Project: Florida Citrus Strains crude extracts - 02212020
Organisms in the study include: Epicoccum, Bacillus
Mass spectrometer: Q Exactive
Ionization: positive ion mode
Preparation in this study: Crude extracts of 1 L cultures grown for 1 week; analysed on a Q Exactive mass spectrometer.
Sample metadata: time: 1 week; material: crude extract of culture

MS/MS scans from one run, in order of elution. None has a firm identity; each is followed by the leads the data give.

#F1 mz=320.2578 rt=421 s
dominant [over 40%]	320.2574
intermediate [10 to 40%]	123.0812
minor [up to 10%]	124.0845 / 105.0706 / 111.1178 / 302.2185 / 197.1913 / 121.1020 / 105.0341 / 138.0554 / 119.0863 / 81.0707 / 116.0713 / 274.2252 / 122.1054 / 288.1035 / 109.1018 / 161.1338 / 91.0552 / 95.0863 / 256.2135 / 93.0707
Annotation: Fragments with one fitting formula: 161.1338 C12H17+, 138.0554 C7H8NO2+, 123.0812 C8H11O+, 121.1020 C9H13+, 119.0863 C9H11+, 116.0713 C5H10NO2+, 111.1178 C8H15+, 109.1018 C8H13+, 105.0706 C8H9+, 95.0863 C7H11+, 91.0552 C7H7+, 81.0707 C6H9+.

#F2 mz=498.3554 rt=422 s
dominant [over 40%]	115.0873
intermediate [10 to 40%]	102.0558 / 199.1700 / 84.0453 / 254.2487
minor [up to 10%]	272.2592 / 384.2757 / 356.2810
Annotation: Ion C26H48N3O6+, likely [M+H]+ of C26H47N3O6; structure open. Confidence 0.77.
Fragment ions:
- 84.0453 C4H6NO+
- 102.0558 C4H8NO2+
- 115.0873 C5H11N2O+
- 199.1700 C12H23O2+
- 254.2487 C16H32NO+
- 272.2592 C16H34NO2+
- 356.2810 C20H38NO4+ (C6H10N2O2 lost)
- 384.2757 C21H38NO5+ (C5H10N2O lost)

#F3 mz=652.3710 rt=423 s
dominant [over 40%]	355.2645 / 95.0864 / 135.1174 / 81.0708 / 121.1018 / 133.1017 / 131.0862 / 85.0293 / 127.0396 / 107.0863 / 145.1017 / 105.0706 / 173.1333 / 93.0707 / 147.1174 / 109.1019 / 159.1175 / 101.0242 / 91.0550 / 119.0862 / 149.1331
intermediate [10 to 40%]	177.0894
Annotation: Ion formula probably C34H54NO11+. Confidence 0.63.
Fragment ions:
- 81.0708 C6H9+
- 85.0293 C4H5O2+
- 91.0550 C7H7+
- 93.0707 C7H9+
- 95.0864 C7H11+
- 101.0242 C4H5O3+
- 105.0706 C8H9+
- 107.0863 C8H11+
- 109.1019 C8H13+
- 119.0862 C9H11+
- 121.1018 C9H13+
- 127.0396 C6H7O3+
- 131.0862 C10H11+
- 133.1017 C10H13+
- 135.1174 C10H15+
- 145.1017 C11H13+
- 147.1174 C11H15+
- 149.1331 C11H17+
- 159.1175 C12H15+
- 173.1333 C13H17+
- 355.2645 C24H35O2+

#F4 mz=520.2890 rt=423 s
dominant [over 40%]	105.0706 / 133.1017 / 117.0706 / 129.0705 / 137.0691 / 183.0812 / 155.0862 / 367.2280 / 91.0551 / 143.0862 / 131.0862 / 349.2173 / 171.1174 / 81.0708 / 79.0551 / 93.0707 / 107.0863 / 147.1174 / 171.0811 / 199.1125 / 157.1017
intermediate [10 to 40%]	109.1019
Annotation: Fragments with one fitting formula: 171.1174 C13H15+, 157.1017 C12H13+, 155.0862 C12H11+, 147.1174 C11H15+, 143.0862 C11H11+, 133.1017 C10H13+, 131.0862 C10H11+, 129.0705 C10H9+, 117.0706 C9H9+, 109.1019 C8H13+, 107.0863 C8H11+, 105.0706 C8H9+, 93.0707 C7H9+, 91.0551 C7H7+, 81.0708 C6H9+, 79.0551 C6H7+. Commonly read as 91.0551 (benzyl or tropylium), though other structures fit. Formula candidates: C26H43NNaO8+ (score 0.13, explains 100%); C23H42N3O10+ (score 0.09, explains 95%).

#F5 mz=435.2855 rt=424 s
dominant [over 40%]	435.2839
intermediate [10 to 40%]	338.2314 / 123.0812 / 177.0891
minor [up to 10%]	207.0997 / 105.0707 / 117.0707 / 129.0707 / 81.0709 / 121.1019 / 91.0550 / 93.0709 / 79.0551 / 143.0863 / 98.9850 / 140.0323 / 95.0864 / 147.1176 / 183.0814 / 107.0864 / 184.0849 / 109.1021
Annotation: Fragments with one fitting formula: 147.1176 C11H15+, 143.0863 C11H11+, 129.0707 C10H9+, 123.0812 C8H11O+, 121.1019 C9H13+, 117.0707 C9H9+, 109.1021 C8H13+, 107.0864 C8H11+, 105.0707 C8H9+, 95.0864 C7H11+, 93.0709 C7H9+, 91.0550 C7H7+, 81.0709 C6H9+, 79.0551 C6H7+.

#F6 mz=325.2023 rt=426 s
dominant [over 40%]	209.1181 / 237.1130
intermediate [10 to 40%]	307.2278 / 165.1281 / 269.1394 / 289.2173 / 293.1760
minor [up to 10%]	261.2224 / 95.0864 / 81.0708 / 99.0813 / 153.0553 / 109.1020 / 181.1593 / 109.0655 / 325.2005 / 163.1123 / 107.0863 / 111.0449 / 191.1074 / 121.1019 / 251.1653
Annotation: Ion formula probably C18H29O5+. Confidence 0.54.
Fragment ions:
- 81.0708 C6H9+
- 95.0864 C7H11+
- 99.0813 C6H11O+
- 107.0863 C8H11+
- 109.0655 C7H9O+
- 109.1020 C8H13+
- 111.0449 C6H7O2+
- 121.1019 C9H13+
- 153.0553 C8H9O3+ (C10H20O2 lost)
- 163.1123 C11H15O+ (C7H14O4 lost)
- 165.1281 C11H17O+ (C7H12O4 lost)
- 181.1593 C12H21O+ (C6H8O4 lost)
- 191.1074 C12H15O2+ (C6H14O3 lost)
- 209.1181 C12H17O3+ (C6H12O2 lost)
- 237.1130 C13H17O4+ (C5H12O lost)
- 251.1653 C15H23O3+ (C3H6O2 lost)
- 269.1394 C14H21O5+ (C4H8 lost)
- 293.1760 C17H25O4+ (CH4O lost)
- 325.2005 C18H29O5+ (precursor)

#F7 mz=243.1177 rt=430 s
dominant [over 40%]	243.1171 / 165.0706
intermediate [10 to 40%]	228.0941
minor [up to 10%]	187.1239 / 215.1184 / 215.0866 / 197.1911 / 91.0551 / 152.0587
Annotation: [M+H-H2O]+ of C19H16O, probably Triphenylmethanol, OC(c1ccccc1)(c1ccccc1)c1ccccc1. Class: Triphenyl compounds. Confidence 0.79.
Fragment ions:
- 91.0551 C7H7+ (C12H8 lost)
- 165.0706 C13H9+ (C6H6 lost)
- 215.0866 C17H11+ (C2H4 lost)
- 228.0941 C18H12+•
- 243.1171 C19H15+ (precursor)
Possible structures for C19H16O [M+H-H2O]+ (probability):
- Triphenylmethanol, OC(c1ccccc1)(c1ccccc1)c1ccccc1: 0.79
- something else: 0.21

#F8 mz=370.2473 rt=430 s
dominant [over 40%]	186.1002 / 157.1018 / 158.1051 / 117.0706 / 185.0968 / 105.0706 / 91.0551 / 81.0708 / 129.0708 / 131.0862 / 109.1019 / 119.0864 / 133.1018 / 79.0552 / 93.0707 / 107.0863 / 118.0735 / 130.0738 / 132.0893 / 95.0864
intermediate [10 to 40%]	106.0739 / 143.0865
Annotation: Fragments with one fitting formula: 157.1018 C12H13+, 143.0865 C11H11+, 133.1018 C10H13+, 131.0862 C10H11+, 129.0708 C10H9+, 119.0864 C9H11+, 117.0706 C9H9+, 109.1019 C8H13+, 107.0863 C8H11+, 105.0706 C8H9+, 95.0864 C7H11+, 93.0707 C7H9+, 91.0551 C7H7+, 81.0708 C6H9+, 79.0552 C6H7+. Commonly read as 91.0551 (benzyl or tropylium), though other structures fit.

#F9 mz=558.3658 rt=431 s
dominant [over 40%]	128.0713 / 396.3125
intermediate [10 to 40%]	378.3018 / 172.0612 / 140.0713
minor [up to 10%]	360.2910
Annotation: Tentatively Epicoccamide, CC(CCCCCCCCCCCCCCOC1OC(CO)C(O)C(O)C1O)C(O)=C1C(=O)C(C)N(C)C1=O or a related isomer (C29H51NO9, [M+H]+). Class: Fatty Acyls. Confidence 0.61.
Fragment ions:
- 128.0713 C6H10NO2+
- 140.0713 C7H10NO2+
- 172.0612 C7H10NO4+
- 360.2910 C23H38NO2+ (C6H14O7 lost)
- 378.3018 C23H40NO3+ (C6H12O6 lost)
- 396.3125 C23H42NO4+ (C6H10O5 lost)
Possible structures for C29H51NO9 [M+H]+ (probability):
- Epicoccamide, CC(CCCCCCCCCCCCCCOC1OC(CO)C(O)C(O)C1O)C(O)=C1C(=O)C(C)N(C)C1=O: 0.61
- something else: 0.39

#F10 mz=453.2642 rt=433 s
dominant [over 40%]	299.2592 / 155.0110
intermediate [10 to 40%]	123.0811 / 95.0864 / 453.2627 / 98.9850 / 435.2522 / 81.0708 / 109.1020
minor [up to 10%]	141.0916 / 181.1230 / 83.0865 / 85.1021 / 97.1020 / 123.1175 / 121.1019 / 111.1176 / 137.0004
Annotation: Ion formula probably C21H42O8P+. Class: Glycerophospholipids. Confidence 0.70.
Fragment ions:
- 81.0708 C6H9+
- 83.0865 C6H11+
- 85.1021 C6H13+
- 95.0864 C7H11+
- 97.1020 C7H13+
- 98.9850 H4O4P+
- 109.1020 C8H13+
- 111.1176 C8H15+
- 121.1019 C9H13+
- 123.0811 C8H11O+
- 123.1175 C9H15+
- 137.0004 C3H6O4P+
- 141.0916 C8H13O2+
- 155.0110 C3H8O5P+
- 181.1230 C11H17O2+
- 299.2592 C18H35O3+ (C3H7O5P lost)
- 435.2522 C21H40O7P+ (H2O lost)
- 453.2627 C21H42O8P+ (precursor)

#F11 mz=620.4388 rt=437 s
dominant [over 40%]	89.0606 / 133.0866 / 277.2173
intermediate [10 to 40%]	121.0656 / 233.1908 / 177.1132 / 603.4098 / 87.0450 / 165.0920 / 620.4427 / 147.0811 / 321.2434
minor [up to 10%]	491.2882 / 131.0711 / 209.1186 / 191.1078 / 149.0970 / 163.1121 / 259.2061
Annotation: Tentatively Igepal CA, CC(C)(C)CC(C)(C)c1ccc(OCCOCCOCCOCCOCCOCCOCCOCCOCCO)cc1 (C32H58O10, [M+NH4]+). Class: Benzene and substituted derivatives. Confidence 0.55.
Fragment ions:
- 87.0450 C4H7O2+
- 89.0606 C4H9O2+
- 121.0656 C8H9O+
- 131.0711 C6H11O3+
- 133.0866 C6H13O3+
- 147.0811 C10H11O+
- 149.0970 C10H13O+
- 163.1121 C11H15O+
- 165.0920 C10H13O2+
- 177.1132 C8H17O4+
- 191.1078 C12H15O2+
- 209.1186 C12H17O3+
- 233.1908 C16H25O+
- 259.2061 C18H27O+
- 277.2173 C18H29O2+
- 321.2434 C20H33O3+
- 491.2882 C24H43O10+ (C8H19N lost)
- 620.4427 C32H62NO10+ (precursor)
Possible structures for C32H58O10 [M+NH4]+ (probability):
- Igepal CA, CC(C)(C)CC(C)(C)c1ccc(OCCOCCOCCOCCOCCOCCOCCOCCOCCO)cc1: 0.55
- CCCCCCCCc1ccc(OCCOCCOCCOCCOCCOCCOCCOCCOCCO)cc1: 0.13
- something else: 0.32

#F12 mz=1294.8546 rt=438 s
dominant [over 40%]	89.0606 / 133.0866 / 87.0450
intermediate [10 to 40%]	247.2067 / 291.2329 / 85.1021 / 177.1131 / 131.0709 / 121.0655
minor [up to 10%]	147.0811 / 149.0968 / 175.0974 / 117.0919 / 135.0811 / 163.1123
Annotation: Fragments with one fitting formula: 149.0968 C10H13O+, 135.0811 C9H11O+, 133.0866 C6H13O3+, 131.0709 C6H11O3+, 121.0655 C8H9O+, 117.0919 C6H13O2+, 89.0606 C4H9O2+, 87.0450 C4H7O2+, 85.1021 C6H13+. Commonly read as 133.0866 (polyethylene glycol unit), 89.0606 (polyethylene glycol unit), though other structures fit.

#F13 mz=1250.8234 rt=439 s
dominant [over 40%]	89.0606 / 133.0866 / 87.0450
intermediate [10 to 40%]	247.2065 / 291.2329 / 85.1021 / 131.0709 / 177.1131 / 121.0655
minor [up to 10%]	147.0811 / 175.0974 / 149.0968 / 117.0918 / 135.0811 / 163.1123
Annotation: Fragments with one fitting formula: 149.0968 C10H13O+, 135.0811 C9H11O+, 133.0866 C6H13O3+, 131.0709 C6H11O3+, 121.0655 C8H9O+, 117.0918 C6H13O2+, 89.0606 C4H9O2+, 87.0450 C4H7O2+, 85.1021 C6H13+. Commonly read as 133.0866 (polyethylene glycol unit), 89.0606 (polyethylene glycol unit), though other structures fit.

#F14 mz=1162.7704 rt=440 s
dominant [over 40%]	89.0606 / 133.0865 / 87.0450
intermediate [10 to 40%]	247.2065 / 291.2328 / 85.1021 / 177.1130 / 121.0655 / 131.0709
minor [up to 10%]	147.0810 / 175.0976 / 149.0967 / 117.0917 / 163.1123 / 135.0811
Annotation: Fragments with one fitting formula: 149.0967 C10H13O+, 133.0865 C6H13O3+, 131.0709 C6H11O3+, 121.0655 C8H9O+, 117.0917 C6H13O2+, 89.0606 C4H9O2+, 87.0450 C4H7O2+, 85.1021 C6H13+. Commonly read as 133.0865 (polyethylene glycol unit), 89.0606 (polyethylene glycol unit), though other structures fit.

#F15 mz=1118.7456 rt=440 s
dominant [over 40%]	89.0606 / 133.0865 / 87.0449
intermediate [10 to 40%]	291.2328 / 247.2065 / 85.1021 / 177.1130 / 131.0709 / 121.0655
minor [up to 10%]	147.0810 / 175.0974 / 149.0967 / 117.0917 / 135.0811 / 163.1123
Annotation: Fragments with one fitting formula: 149.0967 C10H13O+, 133.0865 C6H13O3+, 131.0709 C6H11O3+, 121.0655 C8H9O+, 117.0917 C6H13O2+, 89.0606 C4H9O2+, 87.0449 C4H7O2+, 85.1021 C6H13+. Commonly read as 133.0865 (polyethylene glycol unit), 89.0606 (polyethylene glycol unit), though other structures fit.

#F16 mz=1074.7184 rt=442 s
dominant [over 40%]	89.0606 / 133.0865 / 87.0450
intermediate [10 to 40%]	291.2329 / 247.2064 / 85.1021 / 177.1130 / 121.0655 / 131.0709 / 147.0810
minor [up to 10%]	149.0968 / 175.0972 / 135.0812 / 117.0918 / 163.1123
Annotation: Fragments with one fitting formula: 149.0968 C10H13O+, 135.0812 C9H11O+, 133.0865 C6H13O3+, 131.0709 C6H11O3+, 121.0655 C8H9O+, 89.0606 C4H9O2+, 87.0450 C4H7O2+, 85.1021 C6H13+. Commonly read as 133.0865 (polyethylene glycol unit), 89.0606 (polyethylene glycol unit), though other structures fit.

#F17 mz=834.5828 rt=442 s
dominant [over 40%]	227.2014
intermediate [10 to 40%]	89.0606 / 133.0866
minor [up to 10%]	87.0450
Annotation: Likely CCCCCCCCCCCC(=O)OCCOCCOCCOCCOCCOCCOCCOCCOCCOCCOCCOCCOCCOCCO or a close isomer (C40H80O16, [M+NH4]+). Class: Fatty Acyls. Confidence 0.74.
Fragment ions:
- 87.0450 C4H7O2+
- 89.0606 C4H9O2+
- 133.0866 C6H13O3+
- 227.2014 C14H27O2+
Possible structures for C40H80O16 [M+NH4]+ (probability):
- CCCCCCCCCCCC(=O)OCCOCCOCCOCCOCCOCCOCCOCCOCCOCCOCCOCCOCCOCCO: 0.74
- something else: 0.26

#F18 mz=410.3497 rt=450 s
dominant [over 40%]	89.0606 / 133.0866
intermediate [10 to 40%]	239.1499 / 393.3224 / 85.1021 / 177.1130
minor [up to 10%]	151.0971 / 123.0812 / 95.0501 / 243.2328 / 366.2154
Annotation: Tentatively 2-[2-[2-[2-(2-undecoxyethoxy)ethoxy]ethoxy]ethoxy]ethanol, CCCCCCCCCCCOCCOCCOCCOCCOCCO or a related isomer (C21H44O6, [M+NH4]+). Class: Organooxygen compounds. Confidence 0.65.
Fragment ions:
- 85.1021 C6H13+
- 95.0501 C6H7O+
- 123.0812 C8H11O+
- 151.0971 C6H15O4+
- 239.1499 C10H23O6+ (C11H25N lost)
- 393.3224 C21H45O6+ (NH3 lost)
Possible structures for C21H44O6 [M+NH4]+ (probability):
- 2-[2-[2-[2-(2-undecoxyethoxy)ethoxy]ethoxy]ethoxy]ethanol, CCCCCCCCCCCOCCOCCOCCOCCOCCO: 0.65
- CC(C)CCCCCCCCOCCOCCOCCOCCOCCO: 0.05
- something else: 0.30

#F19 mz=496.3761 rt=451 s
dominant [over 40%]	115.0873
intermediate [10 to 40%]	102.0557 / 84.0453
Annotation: Ion formula probably C27H50N3O5+. Confidence 0.62.
Fragment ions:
- 84.0453 C4H6NO+
- 102.0557 C4H8NO2+
- 115.0873 C5H11N2O+

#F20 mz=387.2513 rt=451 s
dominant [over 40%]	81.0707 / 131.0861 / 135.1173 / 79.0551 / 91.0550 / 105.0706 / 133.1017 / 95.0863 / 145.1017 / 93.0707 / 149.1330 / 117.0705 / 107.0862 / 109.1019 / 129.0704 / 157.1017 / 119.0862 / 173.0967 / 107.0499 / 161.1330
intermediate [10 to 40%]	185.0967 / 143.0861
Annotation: Fragments with one fitting formula: 161.1330 C12H17+, 157.1017 C12H13+, 149.1330 C11H17+, 145.1017 C11H13+, 143.0861 C11H11+, 135.1173 C10H15+, 133.1017 C10H13+, 131.0861 C10H11+, 129.0704 C10H9+, 119.0862 C9H11+, 117.0705 C9H9+, 109.1019 C8H13+, 107.0862 C8H11+, 107.0499 C7H7O+, 105.0706 C8H9+, 95.0863 C7H11+, 93.0707 C7H9+, 91.0550 C7H7+, 81.0707 C6H9+, 79.0551 C6H7+. Commonly read as 91.0550 (benzyl or tropylium), though other structures fit. Formula candidates: C19H35N2O6+ (score 0.30, explains 100%).

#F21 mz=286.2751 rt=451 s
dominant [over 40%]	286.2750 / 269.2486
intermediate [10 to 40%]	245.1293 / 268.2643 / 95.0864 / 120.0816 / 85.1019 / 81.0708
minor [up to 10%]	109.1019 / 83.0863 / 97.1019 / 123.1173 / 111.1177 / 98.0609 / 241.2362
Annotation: Likely Pentadecanoyl Ethanolamide, CCCCCCCCCCCCCCC(=O)NCCO or a close isomer (C17H35NO2, [M+H]+). Class: Organonitrogen compounds. Confidence 0.82.
Fragment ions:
- 81.0708 C6H9+
- 83.0863 C6H11+
- 85.1019 C6H13+
- 95.0864 C7H11+ (C10H25NO2 lost)
- 97.1019 C7H13+ (C10H23NO2 lost)
- 98.0609 C5H8NO+ (C12H28O lost)
- 109.1019 C8H13+ (C9H23NO2 lost)
- 111.1177 C8H15+ (C9H21NO2 lost)
- 123.1173 C9H15+ (C8H21NO2 lost)
- 268.2643 C17H34NO+ (H2O lost)
- 269.2486 C17H33O2+ (NH3 lost)
- 286.2750 C17H36NO2+ (precursor)
Possible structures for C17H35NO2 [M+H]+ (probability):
- Pentadecanoyl Ethanolamide, CCCCCCCCCCCCCCC(=O)NCCO: 0.12
- something else: 0.88

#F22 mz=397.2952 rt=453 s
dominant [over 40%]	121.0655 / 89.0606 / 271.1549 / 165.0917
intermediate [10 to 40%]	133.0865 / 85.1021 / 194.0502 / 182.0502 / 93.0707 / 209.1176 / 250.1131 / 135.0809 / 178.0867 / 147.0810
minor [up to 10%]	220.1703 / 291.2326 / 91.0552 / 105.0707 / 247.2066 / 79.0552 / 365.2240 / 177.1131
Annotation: Tentatively nonoxynol 4, CCCCCCCCCc1ccc(OCCOCCOCCOCCO)cc1 or a related isomer (C23H40O5, [M+H]+). Confidence 0.51.
Fragment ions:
- 79.0552 C6H7+
- 85.1021 C6H13+
- 91.0552 C7H7+
- 93.0707 C7H9+
- 105.0707 C8H9+
- 121.0655 C8H9O+
- 135.0809 C9H11O+
- 147.0810 C10H11O+
- 165.0917 C10H13O2+
- 209.1176 C12H17O3+ (C11H24O2 lost)
- 247.2066 C17H27O+ (C6H14O4 lost)
- 271.1549 C14H23O5+ (C9H18 lost)
- 291.2326 C19H31O2+ (C4H10O3 lost)
Possible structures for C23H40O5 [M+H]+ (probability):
- CCCCCCC(C)(C)c1ccc(OCCOCCOCCOCCO)cc1: 0.25
- nonoxynol 4, CCCCCCCCCc1ccc(OCCOCCOCCOCCO)cc1: 0.19
- something else: 0.56
